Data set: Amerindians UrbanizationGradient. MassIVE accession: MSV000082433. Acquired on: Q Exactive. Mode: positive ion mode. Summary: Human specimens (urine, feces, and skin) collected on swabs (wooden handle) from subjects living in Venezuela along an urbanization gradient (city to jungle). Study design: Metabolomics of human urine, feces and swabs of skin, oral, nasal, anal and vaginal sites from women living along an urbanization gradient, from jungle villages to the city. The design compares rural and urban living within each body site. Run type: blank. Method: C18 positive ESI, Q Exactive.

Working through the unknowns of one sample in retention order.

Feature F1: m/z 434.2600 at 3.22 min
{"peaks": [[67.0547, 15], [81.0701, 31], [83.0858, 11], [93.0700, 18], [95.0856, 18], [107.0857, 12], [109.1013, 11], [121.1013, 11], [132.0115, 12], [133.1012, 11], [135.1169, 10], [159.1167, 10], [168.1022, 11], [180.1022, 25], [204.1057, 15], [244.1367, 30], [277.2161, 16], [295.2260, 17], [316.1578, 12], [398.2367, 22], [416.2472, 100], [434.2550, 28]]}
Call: Ion formula probably C21H40NO6S+. This scan alone may not settle the call. (p = 0.74).
Peak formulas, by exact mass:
  434.2550 precursor
  416.2472 C21H38NO5S+
  398.2367 C21H36NO4S+
  316.1578 C15H26NO4S+
  295.2260 C18H31O3+
  277.2161 C18H29O2+
  244.1367 C12H22NO2S+
  204.1057 C9H18NO2S+
  180.1022 C10H14NO2+
  168.1022 C9H14NO2+
  159.1167 C12H15+
  135.1169 C10H15+
  132.0115 C4H6NO2S+
  109.1013 C8H13+
  107.0857 C8H11+
  95.0856 C7H11+
  93.0700 C7H9+
  83.0858 C6H11+
  81.0701 C6H9+
  67.0547 C5H7+

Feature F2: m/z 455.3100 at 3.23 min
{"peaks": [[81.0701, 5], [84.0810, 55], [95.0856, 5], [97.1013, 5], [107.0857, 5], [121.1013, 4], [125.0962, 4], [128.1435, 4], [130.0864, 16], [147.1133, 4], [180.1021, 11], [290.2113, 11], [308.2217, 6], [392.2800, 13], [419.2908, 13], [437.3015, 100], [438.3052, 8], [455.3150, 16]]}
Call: C24H43N2O6+; most likely C24H42N2O6 as [M+H]+. No structure assigned. (p = 0.72).
Peak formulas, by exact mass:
  455.3150 precursor
  437.3015 C24H41N2O5+
  419.2908 C24H39N2O4+
  392.2800 C23H38NO4+
  308.2217 C18H30NO3+
  290.2113 C18H28NO2+
  180.1021 C10H14NO2+
  147.1133 C6H15N2O2+
  130.0864 C6H12NO2+
  128.1435 C8H18N+
  125.0962 C8H13O+
  107.0857 C8H11+
  97.1013 C7H13+
  95.0856 C7H11+
  84.0810 C5H10N+
  81.0701 C6H9+

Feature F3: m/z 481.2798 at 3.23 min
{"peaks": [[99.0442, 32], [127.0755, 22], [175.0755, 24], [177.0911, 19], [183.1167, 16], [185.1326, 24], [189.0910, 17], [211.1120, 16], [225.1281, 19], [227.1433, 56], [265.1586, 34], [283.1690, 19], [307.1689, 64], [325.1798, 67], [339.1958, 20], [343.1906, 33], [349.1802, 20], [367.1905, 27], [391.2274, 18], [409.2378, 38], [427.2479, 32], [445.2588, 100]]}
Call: Ion formula probably C26H41O8+. This scan alone may not settle the call. (p = 0.77).
Peak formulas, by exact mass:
  445.2588 C26H37O6+
  427.2479 C26H35O5+
  409.2378 C26H33O4+
  391.2274 C26H31O3+
  367.1905 C23H27O4+
  349.1802 C23H25O3+
  227.1433 C16H19O+
  225.1281 C16H17O+
  211.1120 C15H15O+
  189.0910 C12H13O2+
  185.1326 C14H17+
  183.1167 C14H15+
  177.0911 C11H13O2+
  175.0755 C11H11O2+
  127.0755 C7H11O2+
  99.0442 C5H7O2+

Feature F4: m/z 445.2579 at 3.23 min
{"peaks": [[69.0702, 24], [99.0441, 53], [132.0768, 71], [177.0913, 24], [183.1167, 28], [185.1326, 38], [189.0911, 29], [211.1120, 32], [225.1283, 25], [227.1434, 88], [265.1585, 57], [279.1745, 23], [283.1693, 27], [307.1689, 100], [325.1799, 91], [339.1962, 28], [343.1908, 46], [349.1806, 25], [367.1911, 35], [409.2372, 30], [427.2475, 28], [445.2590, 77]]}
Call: Ion formula probably C26H37O6+. (p = 0.74).
Peak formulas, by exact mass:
  445.2590 precursor
  427.2475 C26H35O5+
  409.2372 C26H33O4+
  367.1911 C23H27O4+
  349.1806 C23H25O3+
  343.1908 C21H27O4+
  339.1962 C22H27O3+
  325.1799 C21H25O3+
  283.1693 C19H23O2+
  279.1745 C20H23O+
  265.1585 C19H21O+
  227.1434 C16H19O+
  225.1283 C16H17O+
  211.1120 C15H15O+
  189.0911 C12H13O2+
  185.1326 C14H17+
  183.1167 C14H15+
  177.0913 C11H13O2+
  99.0441 C5H7O2+
  69.0702 C5H9+

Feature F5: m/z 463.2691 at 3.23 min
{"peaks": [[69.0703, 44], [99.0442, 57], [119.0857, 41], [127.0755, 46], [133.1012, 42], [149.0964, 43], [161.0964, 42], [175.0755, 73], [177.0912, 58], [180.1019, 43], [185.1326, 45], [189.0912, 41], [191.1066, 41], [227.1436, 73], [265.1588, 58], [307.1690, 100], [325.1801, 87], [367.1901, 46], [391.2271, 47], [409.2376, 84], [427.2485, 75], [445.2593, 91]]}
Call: Ion formula probably C26H39O7+. (p = 0.89).
Peak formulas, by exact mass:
  445.2593 C26H37O6+
  427.2485 C26H35O5+
  409.2376 C26H33O4+
  391.2271 C26H31O3+
  367.1901 C23H27O4+
  227.1436 C16H19O+
  191.1066 C12H15O2+
  189.0912 C12H13O2+
  185.1326 C14H17+
  177.0912 C11H13O2+
  175.0755 C11H11O2+
  161.0964 C11H13O+
  149.0964 C10H13O+
  127.0755 C7H11O2+
  119.0857 C9H11+
  99.0442 C5H7O2+
  69.0703 C5H9+

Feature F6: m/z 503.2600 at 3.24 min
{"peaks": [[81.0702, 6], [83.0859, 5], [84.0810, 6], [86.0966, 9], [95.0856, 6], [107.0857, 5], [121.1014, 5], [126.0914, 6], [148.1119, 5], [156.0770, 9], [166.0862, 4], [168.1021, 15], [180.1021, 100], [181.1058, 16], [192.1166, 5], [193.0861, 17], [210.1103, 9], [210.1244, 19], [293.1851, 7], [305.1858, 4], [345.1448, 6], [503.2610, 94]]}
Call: Ion formula probably C26H40NaO8+. This ion alone may not settle the call.

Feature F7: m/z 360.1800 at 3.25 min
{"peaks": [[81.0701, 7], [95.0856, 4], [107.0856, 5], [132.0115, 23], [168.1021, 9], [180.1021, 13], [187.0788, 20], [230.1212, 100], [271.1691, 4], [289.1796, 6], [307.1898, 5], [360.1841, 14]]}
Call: Ion formula probably C20H26NO5+. The call may need more than this one scan. Some main peaks are unassigned, so the spectrum may be mixed.

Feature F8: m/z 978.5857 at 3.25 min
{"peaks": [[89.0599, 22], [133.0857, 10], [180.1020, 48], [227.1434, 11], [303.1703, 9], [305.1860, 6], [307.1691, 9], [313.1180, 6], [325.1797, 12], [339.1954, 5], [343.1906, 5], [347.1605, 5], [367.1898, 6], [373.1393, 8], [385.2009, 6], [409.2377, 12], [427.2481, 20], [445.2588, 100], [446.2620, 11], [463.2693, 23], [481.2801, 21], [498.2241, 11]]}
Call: Fragments with one fitting formula: 89.0599 C4H9O2+. Formula: undetermined. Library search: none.

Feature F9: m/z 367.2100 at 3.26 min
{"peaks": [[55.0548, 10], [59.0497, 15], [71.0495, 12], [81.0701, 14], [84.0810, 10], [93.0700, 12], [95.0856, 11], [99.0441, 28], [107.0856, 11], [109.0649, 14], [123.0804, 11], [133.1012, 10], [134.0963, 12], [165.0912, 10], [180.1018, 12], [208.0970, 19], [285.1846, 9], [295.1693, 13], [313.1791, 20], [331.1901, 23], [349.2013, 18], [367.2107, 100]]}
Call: Mass differences fit H2O to 349.2013, 2 H2O to 331.1901, 3 H2O to 313.1791. Fragments with one fitting formula: 134.0963 C9H12N+, 107.0856 C8H11+, 95.0856 C7H11+, 93.0700 C7H9+, 84.0810 C5H10N+, 81.0701 C6H9+, 71.0495 C4H7O+, 59.0497 C3H7O+, 55.0548 C4H7+. Formula: undetermined. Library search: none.

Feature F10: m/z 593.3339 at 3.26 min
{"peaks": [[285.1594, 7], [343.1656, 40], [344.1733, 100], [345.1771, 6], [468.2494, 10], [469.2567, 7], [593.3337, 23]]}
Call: C33H45N4O6+; most likely C33H44N4O6 as [M+H]+. No structure assigned. (p = 0.74).
Peak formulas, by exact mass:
  593.3337 precursor
  469.2567 C28H37O6+
  468.2494 C26H34N3O5+
  344.1733 C19H24N2O4+•
  343.1656 C19H23N2O4+
  285.1594 C17H21N2O2+
Ranked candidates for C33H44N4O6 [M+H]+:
  0.16 CCC1=C(C)C(Cc2[nH]c(C=C3N=C(CC4NC(=O)C(C)C4CC)C(C)=C3CCC(=O)O)c(CCC(=O)O)c2C)NC1=O (in silico)
  0.84 none of these

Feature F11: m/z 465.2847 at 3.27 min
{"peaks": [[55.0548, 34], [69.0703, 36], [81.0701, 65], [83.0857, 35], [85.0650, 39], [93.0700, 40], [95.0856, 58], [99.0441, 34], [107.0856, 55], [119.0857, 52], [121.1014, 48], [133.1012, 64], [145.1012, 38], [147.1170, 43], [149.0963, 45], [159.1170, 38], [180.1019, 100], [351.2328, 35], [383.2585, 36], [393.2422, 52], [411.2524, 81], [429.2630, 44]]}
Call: Mass differences fit 2 H2O to 429.2630, 3 H2O to 411.2524. Fragments with one fitting formula: 159.1170 C12H15+, 147.1170 C11H15+, 145.1012 C11H13+, 119.0857 C9H11+, 107.0856 C8H11+, 95.0856 C7H11+, 93.0700 C7H9+, 83.0857 C6H11+, 81.0701 C6H9+, 69.0703 C5H9+, 55.0548 C4H7+. Formula: undetermined. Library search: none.

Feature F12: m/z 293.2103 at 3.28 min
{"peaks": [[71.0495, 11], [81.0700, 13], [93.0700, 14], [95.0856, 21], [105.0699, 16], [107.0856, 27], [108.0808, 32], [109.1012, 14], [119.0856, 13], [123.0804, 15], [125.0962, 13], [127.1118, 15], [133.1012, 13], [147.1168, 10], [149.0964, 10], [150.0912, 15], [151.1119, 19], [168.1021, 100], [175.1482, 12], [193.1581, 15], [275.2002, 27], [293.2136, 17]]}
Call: C18H29O3+; most likely C18H28O3 as [M+H]+. No structure assigned. (p = 0.79).
Peak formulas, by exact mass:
  293.2136 precursor
  275.2002 C18H27O2+
  193.1581 C13H21O+
  175.1482 C13H19+
  151.1119 C10H15O+
  149.0964 C10H13O+
  147.1168 C11H15+
  127.1118 C8H15O+
  125.0962 C8H13O+
  123.0804 C8H11O+
  119.0856 C9H11+
  109.1012 C8H13+
  107.0856 C8H11+
  105.0699 C8H9+
  95.0856 C7H11+
  93.0700 C7H9+
  81.0700 C6H9+
  71.0495 C4H7O+

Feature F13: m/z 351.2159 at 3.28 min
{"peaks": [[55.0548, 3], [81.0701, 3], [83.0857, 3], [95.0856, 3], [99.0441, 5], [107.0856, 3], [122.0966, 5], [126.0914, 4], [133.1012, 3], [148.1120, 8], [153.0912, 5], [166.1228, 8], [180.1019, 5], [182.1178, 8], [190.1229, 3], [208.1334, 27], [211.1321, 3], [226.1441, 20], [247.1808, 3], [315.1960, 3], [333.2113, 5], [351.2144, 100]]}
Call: Ion formula C20H31O5+; adduct and structure open. This scan alone may not settle the call.

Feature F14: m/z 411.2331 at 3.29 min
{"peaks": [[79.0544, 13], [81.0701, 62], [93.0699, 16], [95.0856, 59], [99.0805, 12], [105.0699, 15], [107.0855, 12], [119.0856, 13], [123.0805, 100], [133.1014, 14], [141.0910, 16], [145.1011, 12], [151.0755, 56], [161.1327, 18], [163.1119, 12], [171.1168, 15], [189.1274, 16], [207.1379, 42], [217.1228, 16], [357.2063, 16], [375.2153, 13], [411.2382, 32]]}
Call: Fragments with one fitting formula: 171.1168 C13H15+, 161.1327 C12H17+, 145.1011 C11H13+, 119.0856 C9H11+, 107.0855 C8H11+, 105.0699 C8H9+, 95.0856 C7H11+, 93.0699 C7H9+, 81.0701 C6H9+, 79.0544 C6H7+. Ranked ion formulas (unconfirmed): C17H35N2O9+, score 0.16; C29H31O2+, score 0.11. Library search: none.

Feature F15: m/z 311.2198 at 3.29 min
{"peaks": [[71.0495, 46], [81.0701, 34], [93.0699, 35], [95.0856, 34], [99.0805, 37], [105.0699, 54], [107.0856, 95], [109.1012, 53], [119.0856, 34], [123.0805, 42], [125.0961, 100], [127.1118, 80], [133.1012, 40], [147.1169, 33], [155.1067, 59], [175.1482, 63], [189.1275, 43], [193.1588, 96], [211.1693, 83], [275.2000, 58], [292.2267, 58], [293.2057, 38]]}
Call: Mass differences fit 2 H2O to 275.2000. Fragments with one fitting formula: 147.1169 C11H15+, 119.0856 C9H11+, 109.1012 C8H13+, 107.0856 C8H11+, 105.0699 C8H9+, 95.0856 C7H11+, 93.0699 C7H9+, 81.0701 C6H9+, 71.0495 C4H7O+. Formula: undetermined. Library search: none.

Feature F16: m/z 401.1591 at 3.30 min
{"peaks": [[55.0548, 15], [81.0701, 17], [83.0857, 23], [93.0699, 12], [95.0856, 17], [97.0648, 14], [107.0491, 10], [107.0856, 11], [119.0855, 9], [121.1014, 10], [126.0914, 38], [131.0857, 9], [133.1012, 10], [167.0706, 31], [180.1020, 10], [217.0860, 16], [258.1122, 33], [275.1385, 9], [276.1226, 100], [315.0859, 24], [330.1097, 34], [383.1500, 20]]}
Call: Ion formula probably C22H25O7+. (p = 0.59).
Peak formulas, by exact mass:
  383.1500 C22H23O6+
  330.1097 C18H18O6+•
  315.0859 C17H15O6+
  217.0860 C13H13O3+
  167.0706 C9H11O3+
  131.0857 C10H11+
  119.0855 C9H11+
  107.0856 C8H11+
  107.0491 C7H7O+
  97.0648 C6H9O+
  95.0856 C7H11+
  93.0699 C7H9+
  83.0857 C6H11+
  81.0701 C6H9+
  55.0548 C4H7+

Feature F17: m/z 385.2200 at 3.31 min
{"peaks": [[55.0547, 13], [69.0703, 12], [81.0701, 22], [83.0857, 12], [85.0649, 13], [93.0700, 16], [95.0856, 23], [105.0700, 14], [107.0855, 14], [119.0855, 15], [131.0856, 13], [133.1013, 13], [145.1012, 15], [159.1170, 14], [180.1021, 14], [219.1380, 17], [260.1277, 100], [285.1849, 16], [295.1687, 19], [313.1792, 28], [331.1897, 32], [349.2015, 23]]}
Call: Mass differences fit 3 H2O to 331.1897. Fragments with one fitting formula: 159.1170 C12H15+, 145.1012 C11H13+, 131.0856 C10H11+, 119.0855 C9H11+, 107.0855 C8H11+, 105.0700 C8H9+, 95.0856 C7H11+, 93.0700 C7H9+, 83.0857 C6H11+, 81.0701 C6H9+, 69.0703 C5H9+, 55.0547 C4H7+. Formula: undetermined. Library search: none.

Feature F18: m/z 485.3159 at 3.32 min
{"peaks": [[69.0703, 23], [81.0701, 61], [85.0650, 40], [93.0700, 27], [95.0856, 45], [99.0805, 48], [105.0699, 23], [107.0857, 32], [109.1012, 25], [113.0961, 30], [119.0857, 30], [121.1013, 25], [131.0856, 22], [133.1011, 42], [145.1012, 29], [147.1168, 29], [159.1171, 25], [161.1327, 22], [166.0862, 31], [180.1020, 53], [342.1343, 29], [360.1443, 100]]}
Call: Fragments with one fitting formula: 161.1327 C12H17+, 159.1171 C12H15+, 147.1168 C11H15+, 145.1012 C11H13+, 131.0856 C10H11+, 119.0857 C9H11+, 109.1012 C8H13+, 107.0857 C8H11+, 105.0699 C8H9+, 95.0856 C7H11+, 93.0700 C7H9+, 81.0701 C6H9+, 69.0703 C5H9+. Formula: undetermined. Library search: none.

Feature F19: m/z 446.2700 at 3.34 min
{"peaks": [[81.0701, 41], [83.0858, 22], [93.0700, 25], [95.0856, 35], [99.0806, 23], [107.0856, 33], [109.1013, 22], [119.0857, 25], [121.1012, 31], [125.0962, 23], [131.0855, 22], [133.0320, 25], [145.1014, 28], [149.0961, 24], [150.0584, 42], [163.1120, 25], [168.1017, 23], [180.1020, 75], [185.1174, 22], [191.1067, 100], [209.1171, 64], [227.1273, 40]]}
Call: Fragments with one fitting formula: 145.1014 C11H13+, 131.0855 C10H11+, 119.0857 C9H11+, 109.1013 C8H13+, 107.0856 C8H11+, 95.0856 C7H11+, 93.0700 C7H9+, 83.0858 C6H11+, 81.0701 C6H9+. Ranked ion formulas (unconfirmed): C26H40NO3S+, score 0.10. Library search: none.

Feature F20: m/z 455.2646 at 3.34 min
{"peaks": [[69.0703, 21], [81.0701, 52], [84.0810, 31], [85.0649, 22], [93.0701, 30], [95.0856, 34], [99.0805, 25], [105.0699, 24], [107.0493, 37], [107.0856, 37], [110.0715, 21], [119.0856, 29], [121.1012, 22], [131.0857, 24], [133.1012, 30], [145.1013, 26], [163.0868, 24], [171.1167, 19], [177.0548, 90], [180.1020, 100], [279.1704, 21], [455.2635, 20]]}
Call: Fragments with one fitting formula: 171.1167 C13H15+, 145.1013 C11H13+, 131.0857 C10H11+, 119.0856 C9H11+, 107.0856 C8H11+, 105.0699 C8H9+, 95.0856 C7H11+, 93.0701 C7H9+, 84.0810 C5H10N+, 81.0701 C6H9+, 69.0703 C5H9+. Ranked ion formulas (unconfirmed): C25H35N4O4+, score 0.13. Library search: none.

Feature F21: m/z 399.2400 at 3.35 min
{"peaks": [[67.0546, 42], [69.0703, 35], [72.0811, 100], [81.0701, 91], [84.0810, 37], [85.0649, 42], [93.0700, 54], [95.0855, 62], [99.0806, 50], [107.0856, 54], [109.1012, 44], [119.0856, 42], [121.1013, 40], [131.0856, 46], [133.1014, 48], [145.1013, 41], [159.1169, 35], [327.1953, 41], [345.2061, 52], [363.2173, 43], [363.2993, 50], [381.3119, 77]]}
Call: Fragments with one fitting formula: 159.1169 C12H15+, 145.1013 C11H13+, 131.0856 C10H11+, 119.0856 C9H11+, 109.1012 C8H13+, 107.0856 C8H11+, 95.0855 C7H11+, 93.0700 C7H9+, 84.0810 C5H10N+, 81.0701 C6H9+, 72.0811 C4H10N+, 69.0703 C5H9+, 67.0546 C5H7+. Formula: undetermined. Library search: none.

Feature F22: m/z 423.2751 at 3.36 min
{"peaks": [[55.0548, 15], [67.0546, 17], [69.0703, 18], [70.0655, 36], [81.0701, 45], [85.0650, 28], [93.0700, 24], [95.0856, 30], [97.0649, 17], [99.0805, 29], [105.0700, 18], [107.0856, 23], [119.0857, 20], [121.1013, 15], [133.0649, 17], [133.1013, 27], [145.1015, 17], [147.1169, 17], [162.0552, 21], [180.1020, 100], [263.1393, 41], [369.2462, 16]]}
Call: Fragments with one fitting formula: 147.1169 C11H15+, 145.1015 C11H13+, 119.0857 C9H11+, 107.0856 C8H11+, 105.0700 C8H9+, 95.0856 C7H11+, 93.0700 C7H9+, 81.0701 C6H9+, 70.0655 C4H8N+, 69.0703 C5H9+, 67.0546 C5H7+, 55.0548 C4H7+. Formula: undetermined. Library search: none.
